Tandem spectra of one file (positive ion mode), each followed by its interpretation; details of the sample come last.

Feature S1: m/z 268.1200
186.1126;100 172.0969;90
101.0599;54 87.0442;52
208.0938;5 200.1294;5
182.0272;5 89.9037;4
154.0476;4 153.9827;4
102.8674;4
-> Low-mass fragments fit 172.0969 C8H14NO3+, 101.0599 C5H9O2+, 87.0442 C4H7O2+. Formula: undetermined. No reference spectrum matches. Retention time: 5.0 min.

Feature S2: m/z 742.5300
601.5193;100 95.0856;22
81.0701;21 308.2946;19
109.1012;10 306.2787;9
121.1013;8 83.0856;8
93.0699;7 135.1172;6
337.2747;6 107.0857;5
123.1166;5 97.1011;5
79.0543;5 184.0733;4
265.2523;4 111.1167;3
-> Low-mass fragments fit 135.1172 C10H15+, 121.1013 C9H13+, 109.1012 C8H13+, 107.0857 C8H11+, 95.0856 C7H11+, 93.0699 C7H9+, 83.0856 C6H11+, 81.0701 C6H9+. Formula: undetermined. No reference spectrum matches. Retention time: 5.5 min.

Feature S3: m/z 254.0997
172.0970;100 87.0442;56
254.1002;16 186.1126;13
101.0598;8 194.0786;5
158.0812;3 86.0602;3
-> Tentatively 2-[acetyl(2-acetyloxyethyl)amino]ethyl acetate, CC(=O)OCCN(CCOC(C)=O)C(C)=O (C10H17NO5, [M+Na]+). Retention time: 5.1 min.
Fragment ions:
- 254.1002 C10H17NNaO5+ precursor
- 194.0786 C8H13NNaO3+ (C2H4O2 lost)
- 186.1126 C9H16NO3+ (CHNaO2 lost)
- 172.0970 C8H14NO3+ (C2H3NaO2 lost)
- 101.0598 C5H9O2+
- 87.0442 C4H7O2+
Structure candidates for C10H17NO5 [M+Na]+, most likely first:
- 65% 2-[acetyl(2-acetyloxyethyl)amino]ethyl acetate, CC(=O)OCCN(CCOC(C)=O)C(C)=O
- 35% something else

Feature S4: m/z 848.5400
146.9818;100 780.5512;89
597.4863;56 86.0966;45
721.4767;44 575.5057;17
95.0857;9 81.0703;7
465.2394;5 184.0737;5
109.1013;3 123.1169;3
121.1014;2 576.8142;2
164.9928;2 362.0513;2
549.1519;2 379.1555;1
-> Low-mass fragments fit 95.0857 C7H11+, 86.0966 C5H12N+, 81.0703 C6H9+. Formula: undetermined. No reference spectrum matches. Retention time: 5.4 min.

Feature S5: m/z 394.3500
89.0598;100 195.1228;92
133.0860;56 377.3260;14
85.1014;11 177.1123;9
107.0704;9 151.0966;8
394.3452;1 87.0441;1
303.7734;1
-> Low-mass fragments fit 133.0860 C6H13O3+, 107.0704 C4H11O3+, 89.0598 C4H9O2+, 85.1014 C6H13+. Often a marker: 133.0860 (polyethylene glycol unit), 89.0598 (polyethylene glycol unit); isomers are possible. Formula: undetermined. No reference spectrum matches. Retention time: 5.6 min.

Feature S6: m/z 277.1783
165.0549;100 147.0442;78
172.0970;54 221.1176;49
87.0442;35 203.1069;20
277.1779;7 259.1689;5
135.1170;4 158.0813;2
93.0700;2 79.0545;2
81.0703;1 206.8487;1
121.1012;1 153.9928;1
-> Likely 3,5-Di-tert-butyl-4-hydroxycinnamic acid, (E)-, CC(C)(C)c1cc(C=CC(=O)O)cc(C(C)(C)C)c1O (C17H24O3, [M+H]+). Retention time: 5.1 min.
Fragment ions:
- 277.1779 C17H25O3+ precursor
- 259.1689 C17H23O2+ (H2O lost)
- 221.1176 C13H17O3+ (C4H8 lost)
- 203.1069 C13H15O2+ (C4H10O lost)
- 165.0549 C9H9O3+
- 147.0442 C9H7O2+ coumaroyl acylium
- 135.1170 C10H15+
- 87.0442 C4H7O2+
Structure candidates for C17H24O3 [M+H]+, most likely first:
- 71% 3,5-Di-tert-butyl-4-hydroxycinnamic acid, (E)-, CC(C)(C)c1cc(C=CC(=O)O)cc(C(C)(C)C)c1O
- 29% something else

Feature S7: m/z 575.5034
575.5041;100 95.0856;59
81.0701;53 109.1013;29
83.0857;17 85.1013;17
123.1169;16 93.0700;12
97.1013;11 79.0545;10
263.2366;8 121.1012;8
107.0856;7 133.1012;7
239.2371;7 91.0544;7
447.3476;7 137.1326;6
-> Ion formula probably C37H67O4+. This spectrum alone may not be enough to confirm it. Retention time: 5.3 min.
Fragment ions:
- 575.5041 C37H67O4+ precursor
- 447.3476 C28H47O4+
- 263.2366 C18H31O+
- 239.2371 C16H31O+
- 137.1326 C10H17+
- 133.1012 C10H13+
- 123.1169 C9H15+
- 121.1012 C9H13+
- 109.1013 C8H13+
- 107.0856 C8H11+
- 97.1013 C7H13+
- 95.0856 C7H11+
- 93.0700 C7H9+
- 91.0544 C7H7+
- 85.1013 C6H13+
- 83.0857 C6H11+
- 81.0701 C6H9+
- 79.0545 C6H7+

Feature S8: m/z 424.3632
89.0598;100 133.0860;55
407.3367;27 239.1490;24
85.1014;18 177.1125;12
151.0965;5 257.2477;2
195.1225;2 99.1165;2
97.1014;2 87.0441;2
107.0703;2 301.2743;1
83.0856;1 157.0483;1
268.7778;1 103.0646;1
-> Likely Laureth-5, CCCCCCCCCCCCOCCOCCOCCOCCOCCO or a close isomer (C22H46O6, [M+NH4]+). Class: Organooxygen compounds. Retention time: 5.5 min.
Fragment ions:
- 407.3367 C22H47O6+ (NH3 lost)
- 239.1490 C10H23O6+
- 151.0965 C6H15O4+
- 85.1014 C6H13+
Structure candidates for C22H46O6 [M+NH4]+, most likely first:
- 82% Laureth-5, CCCCCCCCCCCCOCCOCCOCCOCCOCCO
- 18% something else

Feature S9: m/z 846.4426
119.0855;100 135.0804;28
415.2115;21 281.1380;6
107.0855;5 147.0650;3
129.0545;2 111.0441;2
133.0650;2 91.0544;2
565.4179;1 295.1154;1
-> Low-mass fragments fit 119.0855 C9H11+, 107.0855 C8H11+. Formula: undetermined. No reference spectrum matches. Retention time: 4.8 min.

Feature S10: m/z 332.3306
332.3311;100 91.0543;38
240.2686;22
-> Benzyl-dimethyl-tetradecylammonium, CCCCCCCCCCCCCC[N+](C)(C)Cc1ccccc1 or a close isomer (C23H42N, [M]+). Class: Benzene and substituted derivatives. Retention time: 5.3 min.
Fragment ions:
- 332.3311 C23H42N+ precursor
- 240.2686 C16H34N+ (C7H8 lost)
- 91.0543 C7H7+
Structure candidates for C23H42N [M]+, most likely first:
- 97% Benzyl-dimethyl-tetradecylammonium, CCCCCCCCCCCCCC[N+](C)(C)Cc1ccccc1
- 3% something else

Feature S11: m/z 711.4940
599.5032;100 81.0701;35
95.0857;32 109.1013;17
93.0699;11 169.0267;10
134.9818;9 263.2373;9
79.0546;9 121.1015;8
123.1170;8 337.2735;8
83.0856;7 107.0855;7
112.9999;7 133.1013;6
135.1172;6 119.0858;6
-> Tentatively CCCCCC=CCC=CCCCCCCCC(=O)OCC(COP(=O)(O)OC)OC(=O)CCCCCCCC=CCC=CCCCCC or a related isomer (C40H71O8P, [M+H]+). Class: Glycerophospholipids. Retention time: 5.3 min.
Fragment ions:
- 599.5032 C39H67O4+
- 337.2735 C21H37O3+
- 263.2373 C18H31O+
- 169.0267 C4H10O5P+
- 135.1172 C10H15+
- 133.1013 C10H13+
- 123.1170 C9H15+
- 121.1015 C9H13+
- 119.0858 C9H11+
- 112.9999 CH6O4P+
- 109.1013 C8H13+
- 107.0855 C8H11+
- 95.0857 C7H11+
- 93.0699 C7H9+
- 83.0856 C6H11+
- 81.0701 C6H9+
- 79.0546 C6H7+
Structure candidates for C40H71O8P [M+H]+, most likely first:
- 57% CCCCCC=CCC=CCCCCCCCC(=O)OCC(COP(=O)(O)OC)OC(=O)CCCCCCCC=CCC=CCCCCC
- 43% something else

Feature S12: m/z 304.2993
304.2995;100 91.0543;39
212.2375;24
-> Benzododecinium, CCCCCCCCCCCC[N+](C)(C)Cc1ccccc1 or a close isomer (C21H38N, [M]+). Retention time: 5.1 min.
Fragment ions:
- 304.2995 C21H38N+ precursor
- 212.2375 C14H30N+ (C7H8 lost)
- 91.0543 C7H7+
Structure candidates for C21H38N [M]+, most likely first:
- 97% Benzododecinium, CCCCCCCCCCCC[N+](C)(C)Cc1ccccc1
- 3% something else

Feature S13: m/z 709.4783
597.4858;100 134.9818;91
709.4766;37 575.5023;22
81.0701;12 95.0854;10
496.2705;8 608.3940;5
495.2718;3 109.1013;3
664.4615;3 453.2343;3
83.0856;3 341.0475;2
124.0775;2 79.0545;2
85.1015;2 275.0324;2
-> C38H71NaO8P+; most likely C38H71O8P as [M+Na]+. No structure assigned. Retention time: 5.3 min.
Fragment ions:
- 709.4766 C38H71NaO8P+ precursor
- 134.9818 CH5NaO4P+
- 95.0854 C7H11+
- 81.0701 C6H9+
Structure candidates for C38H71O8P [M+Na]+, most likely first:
- 30% CCCCCC=CCC=CCCCCCCCC(=O)OC(COC(=O)CCCCCCCCCCCCCCC)COP(=O)(O)OC
- 5% CCCCCC=CCC=CCCCCCCCC(=O)OCC(COP(=O)(O)OC)OC(=O)CCCCCCCCCCCCCCC (in silico)
- 4% CCCCCCC=CCC=CCCCCCCCC(=O)OC(COC(=O)CCCCCCCCCCCCCC)COP(=O)(O)OC
- 3% CCCCCC=CCC=CCCCCCCCCCC(=O)OC(COC(=O)CCCCCCCCCCCCC)COP(=O)(O)OC
- 58% something else

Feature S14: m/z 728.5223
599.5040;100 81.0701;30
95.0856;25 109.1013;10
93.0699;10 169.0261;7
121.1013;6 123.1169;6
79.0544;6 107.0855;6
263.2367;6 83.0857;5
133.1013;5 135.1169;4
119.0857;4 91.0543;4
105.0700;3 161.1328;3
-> Likely CCCCCC=CCC=CCCCCCCCC(=O)OCC(COP(=O)(O)OC)OC(=O)CCCCCCCC=CCC=CCCCCC or a close isomer (C40H71O8P, [M+NH4]+). Retention time: 5.4 min.
Fragment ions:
- 599.5040 C39H67O4+
- 263.2367 C18H31O+
- 169.0261 C4H10O5P+
- 135.1169 C10H15+
- 133.1013 C10H13+
- 123.1169 C9H15+
- 121.1013 C9H13+
- 109.1013 C8H13+
- 107.0855 C8H11+
- 95.0856 C7H11+
- 93.0699 C7H9+
- 83.0857 C6H11+
- 81.0701 C6H9+
- 79.0544 C6H7+
Structure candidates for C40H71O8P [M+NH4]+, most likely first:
- 74% CCCCCC=CCC=CCCCCCCCC(=O)OCC(COP(=O)(O)OC)OC(=O)CCCCCCCC=CCC=CCCCCC
- 3% CCC=CCC=CCC=CCCCCCCCCCC(=O)OC(COC(=O)CCCCCCCC=CCCCCCC)COP(=O)(O)OC
- 23% something else

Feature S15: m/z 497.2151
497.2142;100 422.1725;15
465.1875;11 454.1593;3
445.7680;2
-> Ion formula probably C26H34NaO8+. Retention time: 4.6 min.

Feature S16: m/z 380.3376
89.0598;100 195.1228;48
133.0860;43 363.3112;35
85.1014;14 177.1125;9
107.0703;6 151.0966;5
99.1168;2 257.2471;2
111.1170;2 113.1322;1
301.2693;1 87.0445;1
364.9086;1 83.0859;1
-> Likely 3,6,9,12-Tetraoxatetracosan-1-ol, CCCCCCCCCCCCOCCOCCOCCOCCO or a close isomer (C20H42O5, [M+NH4]+). Retention time: 5.5 min.
Fragment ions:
- 363.3112 C20H43O5+ (NH3 lost)
- 195.1228 C8H19O5+
- 151.0966 C6H15O4+
- 107.0703 C4H11O3+
- 85.1014 C6H13+
Structure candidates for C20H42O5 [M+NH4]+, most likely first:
- 83% 3,6,9,12-Tetraoxatetracosan-1-ol, CCCCCCCCCCCCOCCOCCOCCOCCO
- 6% 2-[2-[2-[2-(3-methylundecoxy)ethoxy]ethoxy]ethoxy]ethanol, CCCCCCCCC(C)CCOCCOCCOCCOCCO
- 11% something else

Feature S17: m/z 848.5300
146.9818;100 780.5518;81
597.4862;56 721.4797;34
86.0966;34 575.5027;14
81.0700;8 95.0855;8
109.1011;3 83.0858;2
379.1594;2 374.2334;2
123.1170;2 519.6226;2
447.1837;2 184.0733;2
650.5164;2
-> Low-mass fragments fit 95.0855 C7H11+, 86.0966 C5H12N+, 81.0700 C6H9+. Formula: undetermined. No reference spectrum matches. Retention time: 5.4 min.

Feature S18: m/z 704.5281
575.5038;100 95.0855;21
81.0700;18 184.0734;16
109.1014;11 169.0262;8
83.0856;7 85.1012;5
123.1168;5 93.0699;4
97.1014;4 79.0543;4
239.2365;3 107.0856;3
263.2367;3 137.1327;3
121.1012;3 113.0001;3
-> Low-mass fragments fit 123.1168 C9H15+, 109.1014 C8H13+, 95.0855 C7H11+, 85.1012 C6H13+, 83.0856 C6H11+, 81.0700 C6H9+. Ranked ion formulas (unconfirmed): C38H74NO10+, score 0.20. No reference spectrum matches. Retention time: 5.5 min.

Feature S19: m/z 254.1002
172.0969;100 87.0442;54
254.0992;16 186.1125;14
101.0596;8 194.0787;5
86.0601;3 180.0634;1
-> Tentatively 2-[acetyl(2-acetyloxyethyl)amino]ethyl acetate, CC(=O)OCCN(CCOC(C)=O)C(C)=O (C10H17NO5, [M+Na]+). Retention time: 4.6 min.
Fragment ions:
- 254.0992 C10H17NNaO5+ precursor
- 194.0787 C8H13NNaO3+ (C2H4O2 lost)
- 186.1125 C9H16NO3+ (CHNaO2 lost)
- 172.0969 C8H14NO3+ (C2H3NaO2 lost)
- 101.0596 C5H9O2+
- 87.0442 C4H7O2+
Structure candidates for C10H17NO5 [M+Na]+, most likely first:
- 65% 2-[acetyl(2-acetyloxyethyl)amino]ethyl acetate, CC(=O)OCCN(CCOC(C)=O)C(C)=O
- 35% something else

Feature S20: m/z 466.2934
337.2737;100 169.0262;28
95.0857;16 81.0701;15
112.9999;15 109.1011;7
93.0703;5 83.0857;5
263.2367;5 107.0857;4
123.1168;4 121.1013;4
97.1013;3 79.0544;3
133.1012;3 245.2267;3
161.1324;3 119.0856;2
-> Tentatively CCCCCC=CCC=CCCCCCCCC(=O)OCC(O)COP(=O)(O)OC or a related isomer (C22H41O7P, [M+NH4]+). Class: Glycerophospholipids. Retention time: 5.3 min.
Fragment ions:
- 337.2737 C21H37O3+
- 263.2367 C18H31O+
- 169.0262 C4H10O5P+
- 112.9999 CH6O4P+
- 109.1011 C8H13+
- 107.0857 C8H11+
- 95.0857 C7H11+
- 93.0703 C7H9+
- 83.0857 C6H11+
- 81.0701 C6H9+
Structure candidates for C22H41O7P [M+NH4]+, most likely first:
- 52% CCCCCC=CCC=CCCCCCCCC(=O)OCC(O)COP(=O)(O)OC
- 4% CCCCCC=CCC=CCCCCCCCC(=O)OC(CO)COP(=O)(O)OC (in silico)
- 44% something else

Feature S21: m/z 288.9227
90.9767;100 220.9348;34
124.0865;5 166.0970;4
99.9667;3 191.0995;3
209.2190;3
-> Likely inorganic or metal-containing ion. Retention time: 4.6 min.

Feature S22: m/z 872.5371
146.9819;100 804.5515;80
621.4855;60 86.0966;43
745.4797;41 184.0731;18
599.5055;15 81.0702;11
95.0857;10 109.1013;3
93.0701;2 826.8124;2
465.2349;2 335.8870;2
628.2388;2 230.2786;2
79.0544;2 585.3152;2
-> Low-mass fragments fit 95.0857 C7H11+, 86.0966 C5H12N+, 81.0702 C6H9+. Formula: undetermined. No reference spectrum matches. Retention time: 5.4 min.

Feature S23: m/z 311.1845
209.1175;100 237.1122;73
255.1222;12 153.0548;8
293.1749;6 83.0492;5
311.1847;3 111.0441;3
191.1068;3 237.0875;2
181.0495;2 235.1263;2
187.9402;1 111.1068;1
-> C17H27O5+; most likely C17H26O5 as [M+H]+. No structure assigned. Retention time: 4.6 min.
Fragment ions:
- 311.1847 C17H27O5+ precursor
- 293.1749 C17H25O4+ (H2O lost)
- 255.1222 C13H19O5+ (C4H8 lost)
- 237.1122 C13H17O4+ (C4H10O lost)
- 209.1175 C12H17O3+
- 153.0548 C8H9O3+
- 83.0492 C5H7O+

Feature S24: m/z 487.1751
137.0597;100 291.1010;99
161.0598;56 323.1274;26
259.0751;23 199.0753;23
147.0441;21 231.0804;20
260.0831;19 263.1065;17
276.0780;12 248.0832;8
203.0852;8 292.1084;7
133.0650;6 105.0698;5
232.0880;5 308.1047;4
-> C29H27O7+; most likely C29H26O7 as [M+H]+. No structure assigned. Retention time: 5.0 min.
Fragment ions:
- 323.1274 C20H19O4+
- 291.1010 C19H15O3+
- 276.0780 C18H12O3+•
- 263.1065 C18H15O2+
- 260.0831 C18H12O2+•
- 259.0751 C18H11O2+
- 231.0804 C17H11O+
- 203.0852 C16H11+
- 199.0753 C13H11O2+
- 161.0598 C10H9O2+
- 147.0441 C9H7O2+
- 137.0597 C8H9O2+
- 133.0650 C9H9O+
- 105.0698 C8H9+

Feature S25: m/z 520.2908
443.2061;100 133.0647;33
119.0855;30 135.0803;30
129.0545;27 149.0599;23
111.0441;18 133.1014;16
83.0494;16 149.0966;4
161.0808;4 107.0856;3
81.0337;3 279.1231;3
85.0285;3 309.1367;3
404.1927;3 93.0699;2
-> C28H42NO8+; most likely C28H38O8 as [M+NH4]+. No structure assigned. Retention time: 4.7 min.
Fragment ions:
- 443.2061 C25H31O7+ (C3H11NO lost)
- 149.0966 C10H13O+
- 149.0599 C9H9O2+
- 135.0803 C9H11O+
- 133.1014 C10H13+
- 133.0647 C9H9O+
- 129.0545 C6H9O3+
- 119.0855 C9H11+
- 111.0441 C6H7O2+
- 83.0494 C5H7O+

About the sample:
Source: Zea mays
Acquired on: Q-Exactive
Preparation in this study: Plant tissue extracts analysed by untargeted LC-MS/MS on a Q-Exactive.
Treatment: uninoculated control
Material: root
Time: time point T4
Title: Corn Time Laps II
Keywords: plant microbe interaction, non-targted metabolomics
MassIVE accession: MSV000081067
